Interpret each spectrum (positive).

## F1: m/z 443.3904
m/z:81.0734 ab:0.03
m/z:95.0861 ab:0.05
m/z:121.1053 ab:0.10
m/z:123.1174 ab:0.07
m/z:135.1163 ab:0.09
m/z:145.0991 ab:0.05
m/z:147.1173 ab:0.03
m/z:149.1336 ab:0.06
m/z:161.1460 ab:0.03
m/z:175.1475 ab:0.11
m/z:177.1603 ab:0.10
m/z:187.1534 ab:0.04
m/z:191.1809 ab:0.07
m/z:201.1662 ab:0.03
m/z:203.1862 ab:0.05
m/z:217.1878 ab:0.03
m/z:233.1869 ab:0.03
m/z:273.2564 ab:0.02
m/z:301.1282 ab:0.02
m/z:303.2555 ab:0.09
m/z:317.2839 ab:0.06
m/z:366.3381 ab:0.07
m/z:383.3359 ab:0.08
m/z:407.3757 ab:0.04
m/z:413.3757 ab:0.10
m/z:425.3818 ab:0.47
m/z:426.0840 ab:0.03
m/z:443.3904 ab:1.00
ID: Ion formula probably C30H51O2+. RT = 4.0 min

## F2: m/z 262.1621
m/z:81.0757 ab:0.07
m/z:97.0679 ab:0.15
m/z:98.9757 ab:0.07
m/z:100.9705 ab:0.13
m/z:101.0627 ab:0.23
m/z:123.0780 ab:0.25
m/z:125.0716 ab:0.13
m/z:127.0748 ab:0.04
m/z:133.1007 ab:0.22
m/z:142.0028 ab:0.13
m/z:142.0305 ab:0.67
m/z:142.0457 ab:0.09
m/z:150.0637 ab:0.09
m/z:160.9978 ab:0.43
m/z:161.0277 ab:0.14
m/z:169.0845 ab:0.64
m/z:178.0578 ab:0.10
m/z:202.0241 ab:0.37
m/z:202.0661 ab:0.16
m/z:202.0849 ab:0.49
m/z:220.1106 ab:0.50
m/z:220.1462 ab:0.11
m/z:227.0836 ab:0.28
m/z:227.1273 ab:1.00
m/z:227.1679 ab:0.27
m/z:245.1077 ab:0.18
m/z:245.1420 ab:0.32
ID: Fragments with one fitting formula: 133.1007 C10H13+. RT = 4.1 min

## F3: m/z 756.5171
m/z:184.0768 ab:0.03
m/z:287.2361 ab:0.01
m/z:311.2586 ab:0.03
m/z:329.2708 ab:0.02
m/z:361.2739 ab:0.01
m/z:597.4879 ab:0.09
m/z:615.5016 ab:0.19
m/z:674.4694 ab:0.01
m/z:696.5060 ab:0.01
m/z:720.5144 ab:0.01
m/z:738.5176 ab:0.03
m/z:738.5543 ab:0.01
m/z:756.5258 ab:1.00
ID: Tentative formulas, best first: C41H75NO9P+, score 0.58. If right, neutral C41H74NO9P, [M+H]+. If C41H75NO9P+: fragment formulas: 615.5016 C39H67O5+, 361.2739 C23H37O3+, 311.2586 C19H35O3+, 287.2361 C20H31O+, 184.0768 C12H10NO+. RT = 4.5 min

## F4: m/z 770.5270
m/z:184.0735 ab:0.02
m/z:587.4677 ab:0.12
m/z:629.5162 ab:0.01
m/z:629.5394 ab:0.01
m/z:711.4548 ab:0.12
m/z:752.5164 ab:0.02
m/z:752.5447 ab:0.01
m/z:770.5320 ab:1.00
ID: Losses from the precursor: H2O to 752.5164, C3H9N to 711.4548. RT = 4.5 min

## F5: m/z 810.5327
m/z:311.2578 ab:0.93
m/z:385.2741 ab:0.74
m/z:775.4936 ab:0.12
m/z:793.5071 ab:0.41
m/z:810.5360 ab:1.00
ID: Losses from the precursor: NH3 to 793.5071, H2O + NH3 to 775.4936. RT = 4.6 min

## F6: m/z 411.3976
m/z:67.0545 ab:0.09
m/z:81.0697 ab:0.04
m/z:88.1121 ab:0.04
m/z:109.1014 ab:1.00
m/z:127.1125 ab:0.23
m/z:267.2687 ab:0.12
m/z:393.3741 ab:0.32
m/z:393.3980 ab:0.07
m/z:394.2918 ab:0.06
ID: Fragments with one fitting formula: 127.1125 C8H15O+, 109.1014 C8H13+, 67.0545 C5H7+. RT = 4.6 min

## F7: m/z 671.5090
m/z:146.9824 ab:0.01 id:C2H5NaO4P+
m/z:393.3013 ab:0.04
m/z:488.4461 ab:0.10
m/z:612.4376 ab:0.21 id:C32H64NNaO6P+ (C3H9N lost)
m/z:671.5129 ab:1.00 id:precursor
ID: Probably SM 30:0;O2, C35H73N2O6P, as [M+Na]+. Estimated probability 0.85. RT = 4.6 min

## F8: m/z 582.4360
m/z:129.0544 ab:0.06 id:C6H9O3+
m/z:147.0647 ab:0.05 id:C6H11O4+
m/z:413.3266 ab:0.77 id:C24H45O5+
m/z:431.3358 ab:0.49 id:C24H47O6+
m/z:547.4034 ab:0.16
m/z:547.4404 ab:0.04
m/z:564.4727 ab:0.04
m/z:564.5383 ab:0.05
m/z:565.2509 ab:0.15
m/z:565.4113 ab:1.00 id:C33H57O7+ (NH3 lost)
m/z:582.4363 ab:0.57 id:precursor
ID: Ion formula probably C33H60NO7+. Estimated probability 0.64. RT = 4.9 min

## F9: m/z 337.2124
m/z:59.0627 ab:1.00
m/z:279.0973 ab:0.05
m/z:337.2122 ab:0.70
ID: Ion formula probably C18H29N2O4+. Some main peaks are unassigned, so the spectrum may be mixed. RT = 4.9 min

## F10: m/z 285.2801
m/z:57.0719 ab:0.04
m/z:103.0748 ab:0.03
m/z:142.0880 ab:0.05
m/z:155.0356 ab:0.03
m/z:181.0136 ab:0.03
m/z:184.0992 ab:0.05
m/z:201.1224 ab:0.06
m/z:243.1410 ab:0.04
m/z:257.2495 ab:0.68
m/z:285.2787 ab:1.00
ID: Ion formula probably C18H37O2+. This scan alone may not settle the call. RT = 5.2 min

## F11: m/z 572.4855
m/z:81.0706 ab:0.04 id:C6H9+
m/z:199.1726 ab:0.11
m/z:209.1938 ab:0.05
m/z:283.2209 ab:0.06
m/z:299.2108 ab:0.07
m/z:311.2591 ab:0.97 id:C19H35O3+
m/z:313.2741 ab:0.50 id:C19H37O3+
m/z:339.2891 ab:1.00 id:C21H39O3+
m/z:357.2896 ab:0.05
m/z:425.3170 ab:0.06
m/z:519.4611 ab:0.05 id:C30H63O6+ (C3H3N lost)
m/z:537.4449 ab:0.28
m/z:537.4654 ab:0.17
m/z:555.4624 ab:0.24 id:C33H63O6+ (NH3 lost)
m/z:572.4879 ab:0.71 id:precursor
ID: Ion formula probably C33H66NO6+. RT = 5.2 min

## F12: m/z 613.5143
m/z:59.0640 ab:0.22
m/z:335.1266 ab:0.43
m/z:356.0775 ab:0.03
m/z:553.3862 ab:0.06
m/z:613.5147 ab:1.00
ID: Ion formula probably C35H69N2O6+. This ion alone may not settle the call. RT = 5.2 min

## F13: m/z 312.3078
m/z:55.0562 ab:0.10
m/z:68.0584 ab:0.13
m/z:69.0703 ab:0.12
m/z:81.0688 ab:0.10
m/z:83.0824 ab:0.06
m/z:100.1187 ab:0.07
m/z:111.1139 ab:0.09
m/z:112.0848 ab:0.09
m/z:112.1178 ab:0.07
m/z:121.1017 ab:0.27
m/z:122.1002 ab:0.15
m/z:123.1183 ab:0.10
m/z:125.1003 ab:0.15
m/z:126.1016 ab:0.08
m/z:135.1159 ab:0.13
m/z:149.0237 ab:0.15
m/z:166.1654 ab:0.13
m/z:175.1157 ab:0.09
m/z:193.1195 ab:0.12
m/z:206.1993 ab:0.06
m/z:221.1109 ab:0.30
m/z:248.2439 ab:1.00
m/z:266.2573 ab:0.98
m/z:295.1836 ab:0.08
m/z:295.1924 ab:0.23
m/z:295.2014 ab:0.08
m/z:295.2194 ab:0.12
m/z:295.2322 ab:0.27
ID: Fragments with one fitting formula: 69.0703 C5H9+. RT = 5.3 min

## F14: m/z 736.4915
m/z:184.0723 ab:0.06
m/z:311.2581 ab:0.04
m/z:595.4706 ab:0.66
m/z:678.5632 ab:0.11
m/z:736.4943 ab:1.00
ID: Ion formula C41H71NO8P+; adduct and structure open. RT = 5.4 min

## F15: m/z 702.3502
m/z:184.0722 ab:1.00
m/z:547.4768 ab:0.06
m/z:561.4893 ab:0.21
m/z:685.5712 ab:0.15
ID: Tentative formulas, best first: C41H47F3N3O4+, score 0.80. If right, neutral C41H46F3N3O4, [M+H]+. RT = 5.8 min

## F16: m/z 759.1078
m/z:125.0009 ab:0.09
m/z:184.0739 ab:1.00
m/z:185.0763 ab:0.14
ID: Tentative formulas, best first: C20H32N4O25P+, score 0.11. RT = 6.2 min

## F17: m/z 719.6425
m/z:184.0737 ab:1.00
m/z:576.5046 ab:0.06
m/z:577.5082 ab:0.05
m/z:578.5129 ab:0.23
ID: Tentative formulas, best first: C41H88N2O5P+, score 0.09. RT = 6.3 min

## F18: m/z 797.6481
m/z:184.0729 ab:1.00 id:C5H15NO4P+
m/z:185.0763 ab:0.08
m/z:614.5193 ab:0.05
m/z:653.5524 ab:0.05
m/z:654.5524 ab:0.14
m/z:655.5587 ab:0.17
m/z:656.5615 ab:0.84
ID: Probably SM 41:3;O2, C46H89N2O6P, as [M+H]+. Estimated probability 0.90. RT = 7.1 min

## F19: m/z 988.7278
m/z:264.2673 ab:0.07 id:C18H34N+
m/z:616.6069 ab:0.08
m/z:628.6066 ab:0.27
m/z:646.6144 ab:0.57 id:C42H80NO3+
m/z:664.6295 ab:0.11
m/z:808.6683 ab:0.09 id:C48H90NO8+
m/z:970.7203 ab:1.00 id:C54H100NO13+ (H2O lost)
m/z:988.7310 ab:0.88 id:precursor
ID: A weak lead: Hex2Cer 42:2;O3, C54H101NO14, [M+H]+. Estimated probability 0.63. RT = 7.5 min

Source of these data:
Sample origin: Homo sapiens
Sample metadata: genotype: empty vector; time: 24 hours; strain: HuH-7_Lok; material: cells; dose: 200 uM; medium: delipidated serum DMEM; treatment: BSA-oleic acid; method: positive mode QTOF
Project: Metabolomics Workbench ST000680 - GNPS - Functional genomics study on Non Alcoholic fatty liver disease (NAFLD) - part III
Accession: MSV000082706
